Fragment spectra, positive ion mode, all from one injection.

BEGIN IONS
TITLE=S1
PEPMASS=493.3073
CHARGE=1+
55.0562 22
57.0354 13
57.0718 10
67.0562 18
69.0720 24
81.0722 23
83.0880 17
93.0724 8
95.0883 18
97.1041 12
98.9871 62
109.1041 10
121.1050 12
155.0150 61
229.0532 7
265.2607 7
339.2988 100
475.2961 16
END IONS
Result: Best ion formula, uncertain: C30H46KO3+. This ion alone may not settle the call. Some main peaks are unassigned, so the spectrum may be mixed. Retention 7.5 min.

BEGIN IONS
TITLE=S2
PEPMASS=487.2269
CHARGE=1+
79.0565 7
91.0567 6 C4H11S+
105.0731 11 C5H13S+
107.0523 100 C4H11OS+
113.0630 16
119.0533 9 C5H11OS+
133.0689 24 C6H13OS+
135.0849 6
137.0623 6 C5H13O2S+
173.0653 9
227.0762 8
275.1353 14
287.1359 22
315.2878 6
349.1547 32 C21H21N2O3+
381.1828 12
393.1791 6 C23H25N2O4+ loss of C3H10OS
469.2178 7 C26H33N2O4S+ loss of H2O
END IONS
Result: Best ion formula, uncertain: C26H35N2O5S+. Retention 6.5 min.

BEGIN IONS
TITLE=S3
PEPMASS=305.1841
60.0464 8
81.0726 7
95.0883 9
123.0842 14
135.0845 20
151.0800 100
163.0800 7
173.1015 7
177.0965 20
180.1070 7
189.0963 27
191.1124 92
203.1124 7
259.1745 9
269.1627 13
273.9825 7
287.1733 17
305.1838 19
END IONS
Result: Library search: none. No confident formula. Mass differences fit H2O to 287.1733, 2 H2O to 269.1627. Retention 6.4 min.

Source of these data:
Sample origin: Mus musculus
MS platform: Q Exactive
Project: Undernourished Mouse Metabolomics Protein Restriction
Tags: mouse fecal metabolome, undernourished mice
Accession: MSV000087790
